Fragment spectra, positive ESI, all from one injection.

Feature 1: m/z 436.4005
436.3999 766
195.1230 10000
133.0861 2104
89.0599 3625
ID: [M+NH4]+ of C24H50O5; a weak lead is 2-[2-[2-(2-hexadecoxyethoxy)ethoxy]ethoxy]ethanol, CCCCCCCCCCCCCCCCOCCOCCOCCOCCO or something close to it. (p = 0.52). Elutes at 11.9 min.
Annotated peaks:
  195.1230 C8H19O5+
  436.3999 C24H54NO5+ precursor
Chance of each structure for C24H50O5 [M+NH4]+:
  2-[2-[2-(2-hexadecoxyethoxy)ethoxy]ethoxy]ethanol, CCCCCCCCCCCCCCCCOCCOCCOCCOCCO (0.52)
  something else (0.48)

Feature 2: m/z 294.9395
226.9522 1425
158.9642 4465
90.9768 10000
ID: Likely inorganic or metal-containing ion. (p = 0.80). Elutes at 12.1 min.

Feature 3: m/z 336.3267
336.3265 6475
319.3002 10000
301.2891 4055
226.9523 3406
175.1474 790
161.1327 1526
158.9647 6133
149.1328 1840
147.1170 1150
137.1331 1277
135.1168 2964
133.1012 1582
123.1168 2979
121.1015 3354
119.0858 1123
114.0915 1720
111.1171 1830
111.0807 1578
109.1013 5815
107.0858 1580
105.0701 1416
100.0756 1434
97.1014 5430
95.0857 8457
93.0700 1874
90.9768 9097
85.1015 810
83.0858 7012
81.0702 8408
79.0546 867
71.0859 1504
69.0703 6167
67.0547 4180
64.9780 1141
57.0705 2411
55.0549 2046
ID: A weak lead: FA 22:2 amide, C22H41NO, [M+H]+. (p = 0.73). Elutes at 12.4 min.
Annotated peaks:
  55.0549 C4H7+
  57.0705 C4H9+
  67.0547 C5H7+
  69.0703 C5H9+
  71.0859 C5H11+
  79.0546 C6H7+
  81.0702 C6H9+
  83.0858 C6H11+
  85.1015 C6H13+
  93.0700 C7H9+
  95.0857 C7H11+
  97.1014 C7H13+
  100.0756 C5H10NO+
  105.0701 C8H9+
  107.0858 C8H11+
  109.1013 C8H13+
  111.0807 C7H11O+
  111.1171 C8H15+
  114.0915 C6H12NO+
  119.0858 C9H11+
  121.1015 C9H13+
  123.1168 C9H15+
  133.1012 C10H13+
  135.1168 C10H15+
  137.1331 C10H17+
  147.1170 C11H15+
  149.1328 C11H17+
  161.1327 C12H17+
  175.1474 C13H19+
  301.2891 C22H37+
  319.3002 C22H39O+
  336.3265 C22H42NO+ precursor

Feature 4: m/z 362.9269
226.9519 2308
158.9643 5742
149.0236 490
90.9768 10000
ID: Likely salt cluster ion: C5H5O10Na6+. (p = 0.94). Elutes at 12.2 min.

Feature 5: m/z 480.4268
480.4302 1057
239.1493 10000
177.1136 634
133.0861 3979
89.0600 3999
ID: [M+NH4]+ of C26H54O6; a weak lead is 2-[2-[2-[2-(2-hexadecoxyethoxy)ethoxy]ethoxy]ethoxy]ethanol, CCCCCCCCCCCCCCCCOCCOCCOCCOCCOCCO or something close to it. (p = 0.55). Elutes at 11.9 min.
Annotated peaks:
  239.1493 C10H23O6+
  480.4302 C26H58NO6+ precursor
Chance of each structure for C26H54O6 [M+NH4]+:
  2-[2-[2-[2-(2-hexadecoxyethoxy)ethoxy]ethoxy]ethoxy]ethanol, CCCCCCCCCCCCCCCCOCCOCCOCCOCCOCCO (0.55)
  CCCCCCCCCCCCCCC(C)OCCOCCOCCOCCOCCO (in silico) (0.04)
  something else (0.41)

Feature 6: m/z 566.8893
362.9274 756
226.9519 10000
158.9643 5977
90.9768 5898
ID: Likely inorganic or metal-containing ion. (p = 0.80). Elutes at 13.1 min.

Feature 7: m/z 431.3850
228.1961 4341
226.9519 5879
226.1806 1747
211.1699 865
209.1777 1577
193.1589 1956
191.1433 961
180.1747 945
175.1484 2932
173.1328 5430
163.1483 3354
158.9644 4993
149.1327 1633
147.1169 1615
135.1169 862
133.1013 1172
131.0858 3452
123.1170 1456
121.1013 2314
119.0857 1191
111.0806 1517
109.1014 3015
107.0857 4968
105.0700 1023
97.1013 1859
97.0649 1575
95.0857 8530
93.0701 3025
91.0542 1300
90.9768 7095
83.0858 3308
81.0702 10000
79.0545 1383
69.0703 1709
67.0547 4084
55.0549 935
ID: No annotation. Elutes at 12.0 min.

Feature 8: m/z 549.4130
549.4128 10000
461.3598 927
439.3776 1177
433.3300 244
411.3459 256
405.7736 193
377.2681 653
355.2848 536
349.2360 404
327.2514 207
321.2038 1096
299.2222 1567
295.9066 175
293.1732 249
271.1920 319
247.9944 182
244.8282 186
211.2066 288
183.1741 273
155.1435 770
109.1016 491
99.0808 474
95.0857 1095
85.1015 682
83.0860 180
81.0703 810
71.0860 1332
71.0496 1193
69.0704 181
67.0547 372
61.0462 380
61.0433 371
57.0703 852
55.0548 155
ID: C31H58NaO6+; most likely C31H58O6 as [M+Na]+. No structure assigned. (p = 0.99). Elutes at 13.0 min.
Annotated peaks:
  55.0548 C4H7+
  57.0703 C4H9+
  67.0547 C5H7+
  69.0704 C5H9+
  71.0496 C4H7O+
  71.0860 C5H11+
  81.0703 C6H9+
  83.0860 C6H11+
  85.1015 C6H13+
  95.0857 C7H11+
  99.0808 C6H11O+
  109.1016 C8H13+
  155.1435 C10H19O+
  183.1741 C12H23O+
  211.2066 C14H27O+
  293.1732 C15H26NaO4+
  299.2222 C17H31O4+
  321.2038 C17H30NaO4+
  327.2514 C17H36NaO4+
  349.2360 C19H34NaO4+
  355.2848 C21H39O4+
  377.2681 C21H38NaO4+
  433.3300 C25H46NaO4+
  461.3598 C27H50NaO4+
  549.4128 C31H58NaO6+ precursor

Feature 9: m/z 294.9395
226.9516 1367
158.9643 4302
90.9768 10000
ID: Likely inorganic or metal-containing ion. (p = 0.80). Elutes at 12.6 min.

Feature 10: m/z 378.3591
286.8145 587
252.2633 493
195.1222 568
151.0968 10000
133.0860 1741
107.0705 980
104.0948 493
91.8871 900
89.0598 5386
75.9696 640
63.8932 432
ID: Tentative composition C21H48NO4+. (p = 0.62). Elutes at 11.7 min.
Annotated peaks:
  107.0705 C4H11O3+
  151.0968 C6H15O4+
Chance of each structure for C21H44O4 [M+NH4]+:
  2-[2-(2-pentadecoxyethoxy)ethoxy]ethanol, CCCCCCCCCCCCCCCOCCOCCOCCO (0.47)
  something else (0.53)

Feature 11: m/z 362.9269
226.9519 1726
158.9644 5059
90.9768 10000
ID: Likely inorganic or metal-containing ion. (p = 0.80). Elutes at 13.0 min.

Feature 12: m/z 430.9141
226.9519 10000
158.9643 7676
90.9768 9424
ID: Likely inorganic or metal-containing ion. (p = 0.80). Elutes at 12.8 min.

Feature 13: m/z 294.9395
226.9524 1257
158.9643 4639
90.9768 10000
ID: Likely inorganic or metal-containing ion. (p = 0.80). Elutes at 12.3 min.

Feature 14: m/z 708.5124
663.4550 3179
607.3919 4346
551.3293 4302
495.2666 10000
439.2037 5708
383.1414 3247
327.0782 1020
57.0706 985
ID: Tentative formulas, best first: C44H71NO4P+ (score 0.17, explains 85%). Mass differences fit C2H7N to 663.4550. Elutes at 13.1 min.

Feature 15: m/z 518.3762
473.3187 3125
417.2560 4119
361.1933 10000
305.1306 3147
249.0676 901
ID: Tentative formulas, best first: C31H53NO3P+ (score 0.23, explains 92%). Mass differences fit C2H7N to 473.3187. Elutes at 12.5 min.

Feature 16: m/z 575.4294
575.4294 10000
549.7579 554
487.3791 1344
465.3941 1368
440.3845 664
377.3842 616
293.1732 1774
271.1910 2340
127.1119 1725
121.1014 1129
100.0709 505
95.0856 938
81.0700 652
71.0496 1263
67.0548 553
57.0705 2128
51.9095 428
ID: Tentative formulas, best first: C33H60NaO6+ (score 0.16, explains 77%). Elutes at 13.2 min.

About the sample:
Instrument: Q Exactive
This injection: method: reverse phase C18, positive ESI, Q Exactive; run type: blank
Project: Burger ingredients common human diet
Repository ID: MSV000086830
